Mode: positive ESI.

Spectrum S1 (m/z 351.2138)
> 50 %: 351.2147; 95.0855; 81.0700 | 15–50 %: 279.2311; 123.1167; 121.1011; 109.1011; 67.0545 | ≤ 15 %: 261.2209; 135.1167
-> Best ion formula, uncertain: C18H32NaO5+. tR 3.6 min.
Peaks:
67.0545 = C5H7+
81.0700 = C6H9+
95.0855 = C7H11+
109.1011 = C8H13+
121.1011 = C9H13+
123.1167 = C9H15+
135.1167 = C10H15+
351.2147 = C18H32NaO5+ (precursor)

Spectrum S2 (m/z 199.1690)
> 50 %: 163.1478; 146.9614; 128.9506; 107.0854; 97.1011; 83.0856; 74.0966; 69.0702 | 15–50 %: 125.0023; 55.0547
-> The ion is C12H23O2+. tR 3.7 min.
Peaks:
55.0547 = C4H7+
69.0702 = C5H9+
83.0856 = C6H11+
97.1011 = C7H13+
107.0854 = C8H11+ (loss of C4H12O2)
163.1478 = C12H19+ (loss of 2 H2O)

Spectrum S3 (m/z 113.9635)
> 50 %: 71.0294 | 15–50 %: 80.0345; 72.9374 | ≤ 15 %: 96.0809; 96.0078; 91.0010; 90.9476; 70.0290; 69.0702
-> No formula scored well. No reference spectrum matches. tR 3.7 min.

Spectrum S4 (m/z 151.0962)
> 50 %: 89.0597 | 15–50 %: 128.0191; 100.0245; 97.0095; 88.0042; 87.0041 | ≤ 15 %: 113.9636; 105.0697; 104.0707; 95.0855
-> [M+H]+ of C6H14O4; best candidate, uncertain: Triethylene glycol, OCCOCCOCCO. Much of the strong signal is not assigned to this ion. tR 3.7 min.

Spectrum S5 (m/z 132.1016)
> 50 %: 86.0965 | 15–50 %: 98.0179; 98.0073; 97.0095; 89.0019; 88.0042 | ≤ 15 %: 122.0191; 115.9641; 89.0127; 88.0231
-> Ion C6H14NO2+, likely [M+H]+ of C6H13NO2; structure open. Much of the strong signal is not assigned to this ion. tR 3.7 min.

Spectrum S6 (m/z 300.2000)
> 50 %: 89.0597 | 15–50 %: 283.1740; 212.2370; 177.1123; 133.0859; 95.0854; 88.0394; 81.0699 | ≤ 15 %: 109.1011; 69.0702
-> [M+NH4]+ of C12H26O7; best candidate, uncertain: Hexaethylene glycol, OCCOCCOCCOCCOCCOCCO. tR 3.7 min.
Peaks:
69.0702 = C5H9+
81.0699 = C6H9+
89.0597 = C4H9O2+
95.0854 = C7H11+
109.1011 = C8H13+
133.0859 = C6H13O3+
283.1740 = C12H27O7+ (loss of NH3)
Chance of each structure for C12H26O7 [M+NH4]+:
68% Hexaethylene glycol, OCCOCCOCCOCCOCCOCCO
32% not listed

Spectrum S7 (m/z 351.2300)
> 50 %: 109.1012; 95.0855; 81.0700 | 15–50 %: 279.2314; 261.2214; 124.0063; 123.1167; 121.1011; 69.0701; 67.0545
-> Best ion formula, uncertain: C24H31O2+. Possibly formed in the source. tR 3.7 min.
Peaks:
67.0545 = C5H7+
69.0701 = C5H9+
81.0700 = C6H9+
95.0855 = C7H11+
109.1012 = C8H13+
121.1011 = C9H13+
123.1167 = C9H15+

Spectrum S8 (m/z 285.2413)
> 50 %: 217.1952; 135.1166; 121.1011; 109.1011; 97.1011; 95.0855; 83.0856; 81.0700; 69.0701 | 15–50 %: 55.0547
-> The ion is C17H33O3+. Likely class: Fatty Acyls. tR 3.7 min.
Peaks:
55.0547 = C4H7+
69.0701 = C5H9+
81.0700 = C6H9+
83.0856 = C6H11+
95.0855 = C7H11+
97.1011 = C7H13+
109.1011 = C8H13+
121.1011 = C9H13+
135.1166 = C10H15+
217.1952 = C16H25+ (loss of CH8O3)

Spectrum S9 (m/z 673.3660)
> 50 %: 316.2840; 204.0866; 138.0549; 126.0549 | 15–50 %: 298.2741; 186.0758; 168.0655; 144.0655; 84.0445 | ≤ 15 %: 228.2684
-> Fragments with one fitting formula: 144.0655 C6H10NO3+, 84.0445 C4H6NO+. Often a marker: 84.0445 (glutamate or glutamine fragment); isomers are possible. No formula scored well. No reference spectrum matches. tR 3.7 min.

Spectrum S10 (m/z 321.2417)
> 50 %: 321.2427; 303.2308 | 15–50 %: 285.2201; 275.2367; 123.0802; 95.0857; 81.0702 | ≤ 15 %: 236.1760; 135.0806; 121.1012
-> Best ion formula, uncertain: C20H33O3+. This scan alone may not settle the call. tR 3.7 min.
Peaks:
81.0702 = C6H9+
95.0857 = C7H11+
121.1012 = C9H13+
123.0802 = C8H11O+
135.0806 = C9H11O+
236.1760 = C15H24O2+•
275.2367 = C19H31O+ (loss of CH2O2)
285.2201 = C20H29O+ (loss of 2 H2O)
303.2308 = C20H31O2+ (loss of H2O)
321.2427 = C20H33O3+ (precursor)

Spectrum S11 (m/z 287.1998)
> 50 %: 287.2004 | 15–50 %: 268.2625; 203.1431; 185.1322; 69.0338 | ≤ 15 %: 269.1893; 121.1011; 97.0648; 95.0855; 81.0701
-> Best ion formula, uncertain: C19H27O2+. tR 3.7 min.
Peaks:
69.0338 = C4H5O+
81.0701 = C6H9+
95.0855 = C7H11+
97.0648 = C6H9O+
121.1011 = C9H13+
185.1322 = C14H17+
203.1431 = C14H19O+ (loss of C5H8O)
269.1893 = C19H25O+ (loss of H2O)
287.2004 = C19H27O2+ (precursor)

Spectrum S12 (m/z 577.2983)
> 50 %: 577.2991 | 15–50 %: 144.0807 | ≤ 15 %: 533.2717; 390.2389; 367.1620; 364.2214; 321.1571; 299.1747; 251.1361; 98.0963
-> Fragments with one fitting formula: 144.0807 C10H10N+, 98.0963 C6H12N+. No formula scored well. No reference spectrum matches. tR 3.8 min.

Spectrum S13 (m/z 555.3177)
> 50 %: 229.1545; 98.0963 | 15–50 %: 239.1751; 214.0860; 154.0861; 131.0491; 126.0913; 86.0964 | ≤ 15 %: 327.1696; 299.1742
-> Fragments with one fitting formula: 98.0963 C6H12N+, 86.0964 C5H12N+. Often a marker: 86.0964 (leucine or isoleucine immonium); isomers are possible. No formula scored well. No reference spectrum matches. tR 3.8 min.

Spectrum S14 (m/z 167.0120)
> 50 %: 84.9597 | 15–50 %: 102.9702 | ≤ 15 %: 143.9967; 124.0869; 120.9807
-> Reads as inorganic or metal-containing ion. tR 3.9 min.

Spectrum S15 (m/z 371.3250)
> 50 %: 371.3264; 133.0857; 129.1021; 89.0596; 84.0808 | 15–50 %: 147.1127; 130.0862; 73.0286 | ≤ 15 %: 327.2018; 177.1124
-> Best ion formula, uncertain: C21H43N2O3+. tR 3.9 min.
Peaks:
73.0286 = C3H5O2+
84.0808 = C5H10N+
129.1021 = C6H13N2O+
130.0862 = C6H12NO2+
147.1127 = C6H15N2O2+
371.3264 = C21H43N2O3+ (precursor)

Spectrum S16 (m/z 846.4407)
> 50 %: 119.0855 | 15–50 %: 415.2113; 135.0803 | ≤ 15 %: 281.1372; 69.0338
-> Best ion formula, uncertain: C48H64NO12+. This ion alone may not settle the call. tR 3.9 min.
Peaks:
69.0338 = C4H5O+
119.0855 = C9H11+
135.0803 = C9H11O+
281.1372 = C15H21O5+
415.2113 = C24H31O6+

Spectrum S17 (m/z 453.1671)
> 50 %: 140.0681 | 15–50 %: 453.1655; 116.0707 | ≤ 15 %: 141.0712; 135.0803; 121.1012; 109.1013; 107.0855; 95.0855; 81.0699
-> Fragments with one fitting formula: 121.1012 C9H13+, 116.0707 C5H10NO2+, 109.1013 C8H13+, 107.0855 C8H11+, 95.0855 C7H11+, 81.0699 C6H9+. No formula scored well. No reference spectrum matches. tR 3.9 min.

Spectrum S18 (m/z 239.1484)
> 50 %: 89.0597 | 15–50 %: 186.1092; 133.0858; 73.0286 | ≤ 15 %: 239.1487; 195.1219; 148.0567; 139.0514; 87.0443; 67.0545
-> Likely pentaethylene glycol, OCCOCCOCCOCCOCCO or a close isomer (C10H22O6, [M+H]+). tR 3.9 min.
Peaks:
67.0545 = C5H7+
73.0286 = C3H5O2+
87.0443 = C4H7O2+
89.0597 = C4H9O2+
133.0858 = C6H13O3+
195.1219 = C8H19O5+ (loss of C2H4O)
239.1487 = C10H23O6+ (precursor)
Chance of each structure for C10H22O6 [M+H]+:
38% pentaethylene glycol, OCCOCCOCCOCCOCCO
62% not listed

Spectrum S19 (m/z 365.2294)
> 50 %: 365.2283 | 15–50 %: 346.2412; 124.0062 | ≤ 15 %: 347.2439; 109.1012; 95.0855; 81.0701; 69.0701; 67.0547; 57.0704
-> Fragments with one fitting formula: 109.1012 C8H13+, 95.0855 C7H11+, 81.0701 C6H9+, 69.0701 C5H9+, 67.0547 C5H7+, 57.0704 C4H9+. No formula scored well. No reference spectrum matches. tR 3.9 min.

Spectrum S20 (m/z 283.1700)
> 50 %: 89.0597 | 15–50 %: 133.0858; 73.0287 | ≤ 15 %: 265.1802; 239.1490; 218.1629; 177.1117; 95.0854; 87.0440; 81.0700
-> Fragments with one fitting formula: 95.0854 C7H11+, 89.0597 C4H9O2+, 87.0440 C4H7O2+, 81.0700 C6H9+, 73.0287 C3H5O2+. Often a marker: 89.0597 (polyethylene glycol unit); isomers are possible. No formula scored well. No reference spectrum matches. tR 3.9 min.

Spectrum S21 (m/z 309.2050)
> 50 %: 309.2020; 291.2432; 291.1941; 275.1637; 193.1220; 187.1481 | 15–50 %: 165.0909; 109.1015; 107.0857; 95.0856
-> Neutral losses: H2O to 291.1941. Fragments with one fitting formula: 109.1015 C8H13+, 107.0857 C8H11+, 95.0856 C7H11+. No formula scored well. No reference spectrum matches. tR 3.9 min.

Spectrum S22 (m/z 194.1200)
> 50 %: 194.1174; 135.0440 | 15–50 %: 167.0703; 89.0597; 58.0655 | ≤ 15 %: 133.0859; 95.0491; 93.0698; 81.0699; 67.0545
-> Fragments with one fitting formula: 89.0597 C4H9O2+, 58.0655 C3H8N+. Often a marker: 89.0597 (polyethylene glycol unit); isomers are possible. No formula scored well. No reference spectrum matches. tR 4.0 min.

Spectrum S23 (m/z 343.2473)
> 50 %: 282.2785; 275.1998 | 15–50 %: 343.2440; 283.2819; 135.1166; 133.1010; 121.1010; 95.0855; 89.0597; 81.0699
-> Best ion formula, uncertain: C19H35O5+. tR 4.0 min.
Peaks:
81.0699 = C6H9+
95.0855 = C7H11+
121.1010 = C9H13+
133.1010 = C10H13+
135.1166 = C10H15+
275.1998 = C18H27O2+ (loss of CH8O3)
343.2440 = C19H35O5+ (precursor)

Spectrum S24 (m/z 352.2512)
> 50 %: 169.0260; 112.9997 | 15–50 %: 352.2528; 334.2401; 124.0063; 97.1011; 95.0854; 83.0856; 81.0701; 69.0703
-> Ion C17H38NO4S+, likely [M+H]+ of C17H37NO4S; structure open. This scan alone may not settle the call. tR 4.0 min.
Peaks:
69.0703 = C5H9+
81.0701 = C6H9+
83.0856 = C6H11+
95.0854 = C7H11+
97.1011 = C7H13+
124.0063 = C2H6NO3S+
334.2401 = C17H36NO3S+ (loss of H2O)
352.2528 = C17H38NO4S+ (precursor)
Chance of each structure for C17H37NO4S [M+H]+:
29% Capnine, CC(C)CCCCCCCCCCCC(O)C(N)CS(=O)(=O)O
6% CCCCCCCCCCCCCCC(O)C(N)CS(=O)(=O)O (in silico)
65% not listed

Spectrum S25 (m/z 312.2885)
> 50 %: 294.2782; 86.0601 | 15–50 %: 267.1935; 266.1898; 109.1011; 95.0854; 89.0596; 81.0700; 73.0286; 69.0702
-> Tentatively the lipid SPB 19:2;O2 (C19H37NO2, [M+H]+). tR 4.0 min.
Peaks:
69.0702 = C5H9+
73.0286 = C3H5O2+
81.0700 = C6H9+
86.0601 = C4H8NO+
95.0854 = C7H11+
109.1011 = C8H13+
294.2782 = C19H36NO+ (loss of H2O)

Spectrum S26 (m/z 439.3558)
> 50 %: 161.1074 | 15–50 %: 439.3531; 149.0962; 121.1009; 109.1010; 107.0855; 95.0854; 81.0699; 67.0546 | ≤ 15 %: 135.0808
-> The ion is C30H47O2+. tR 4.0 min.
Peaks:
67.0546 = C5H7+
81.0699 = C6H9+
95.0854 = C7H11+
107.0855 = C8H11+
109.1010 = C8H13+
121.1009 = C9H13+
135.0808 = C9H11O+
149.0962 = C10H13O+
439.3531 = C30H47O2+ (precursor)

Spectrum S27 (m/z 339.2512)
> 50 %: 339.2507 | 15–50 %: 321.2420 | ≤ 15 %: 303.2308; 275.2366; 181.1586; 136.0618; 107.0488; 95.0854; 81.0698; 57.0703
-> Ion C20H35O4+, likely [M+H]+ of C20H34O4; structure open. tR 4.1 min.
Peaks:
57.0703 = C4H9+
81.0698 = C6H9+
95.0854 = C7H11+
107.0488 = C7H7O+
181.1586 = C12H21O+
275.2366 = C19H31O+ (loss of CH2O2 + H2O)
303.2308 = C20H31O2+ (loss of 2 H2O)
321.2420 = C20H33O3+ (loss of H2O)
339.2507 = C20H35O4+ (precursor)

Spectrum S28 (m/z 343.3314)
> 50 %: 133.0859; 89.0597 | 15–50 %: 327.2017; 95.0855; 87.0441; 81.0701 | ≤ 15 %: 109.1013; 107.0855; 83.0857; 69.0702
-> Best ion formula, uncertain: C20H43N2O2+. This ion alone may not settle the call. tR 4.1 min.
Peaks:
69.0702 = C5H9+
81.0701 = C6H9+
83.0857 = C6H11+
87.0441 = C4H7O2+
95.0855 = C7H11+
107.0855 = C8H11+
109.1013 = C8H13+

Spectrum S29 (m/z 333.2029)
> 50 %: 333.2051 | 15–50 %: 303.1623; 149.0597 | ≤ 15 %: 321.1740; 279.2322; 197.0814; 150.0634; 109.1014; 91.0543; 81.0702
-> Fragments with one fitting formula: 109.1014 C8H13+, 91.0543 C7H7+, 81.0702 C6H9+. Often a marker: 91.0543 (benzyl or tropylium); isomers are possible. No formula scored well. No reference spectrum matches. tR 4.1 min.

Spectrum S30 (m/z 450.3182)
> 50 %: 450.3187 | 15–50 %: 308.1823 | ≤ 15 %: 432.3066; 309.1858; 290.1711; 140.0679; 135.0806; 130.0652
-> Best ion formula, uncertain: C24H45NNaO5+. tR 4.1 min.
Peaks:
130.0652 = C9H8N+
135.0806 = C9H11O+
140.0679 = C5H11NNaO2+
290.1711 = C15H25NNaO3+
308.1823 = C15H27NNaO4+
432.3066 = C24H43NNaO4+ (loss of H2O)
450.3187 = C24H45NNaO5+ (precursor)

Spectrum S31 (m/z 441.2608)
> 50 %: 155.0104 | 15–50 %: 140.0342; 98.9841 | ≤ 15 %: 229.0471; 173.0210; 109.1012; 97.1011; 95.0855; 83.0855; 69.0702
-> Tentatively the lipid LPG O-14:1 (C20H41O8P, [M+H]+). tR 4.1 min.
Peaks:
69.0702 = C5H9+
83.0855 = C6H11+
95.0855 = C7H11+
97.1011 = C7H13+
98.9841 = H4O4P+
109.1012 = C8H13+
155.0104 = C3H8O5P+
173.0210 = C3H10O6P+
229.0471 = C6H14O7P+

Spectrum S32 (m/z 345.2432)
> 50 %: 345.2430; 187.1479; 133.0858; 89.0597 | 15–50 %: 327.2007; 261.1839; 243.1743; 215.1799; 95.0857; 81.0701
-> Best ion formula, uncertain: C22H33O3+. tR 4.1 min.
Peaks:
81.0701 = C6H9+
95.0857 = C7H11+
187.1479 = C14H19+
215.1799 = C16H23+
243.1743 = C17H23O+
261.1839 = C17H25O2+ (loss of C5H8O)
345.2430 = C22H33O3+ (precursor)

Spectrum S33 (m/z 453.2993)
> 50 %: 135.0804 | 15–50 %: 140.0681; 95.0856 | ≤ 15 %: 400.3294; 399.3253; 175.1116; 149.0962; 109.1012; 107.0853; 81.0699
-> Best ion formula, uncertain: C29H41O4+. tR 4.1 min.
Peaks:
81.0699 = C6H9+
95.0856 = C7H11+
107.0853 = C8H11+
109.1012 = C8H13+
135.0804 = C9H11O+
149.0962 = C10H13O+
175.1116 = C12H15O+

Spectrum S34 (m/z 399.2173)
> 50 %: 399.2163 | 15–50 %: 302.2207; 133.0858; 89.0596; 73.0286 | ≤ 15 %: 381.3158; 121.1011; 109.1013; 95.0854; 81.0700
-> Fragments with one fitting formula: 121.1011 C9H13+, 109.1013 C8H13+, 95.0854 C7H11+, 89.0596 C4H9O2+, 81.0700 C6H9+, 73.0286 C3H5O2+. Often a marker: 89.0596 (polyethylene glycol unit); isomers are possible. Ranked ion formulas (unconfirmed): C24H31O5+ (84% of fragment height). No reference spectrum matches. tR 4.1 min.

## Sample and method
Source given for the study: environmental samples
Acquired on: Q Exactive
Study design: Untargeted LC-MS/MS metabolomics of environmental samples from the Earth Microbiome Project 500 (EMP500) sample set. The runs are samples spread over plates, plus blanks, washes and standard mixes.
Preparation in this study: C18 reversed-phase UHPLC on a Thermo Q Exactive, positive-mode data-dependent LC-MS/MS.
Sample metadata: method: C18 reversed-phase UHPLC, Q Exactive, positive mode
Project: EMP 500 Metabolomics
Tags: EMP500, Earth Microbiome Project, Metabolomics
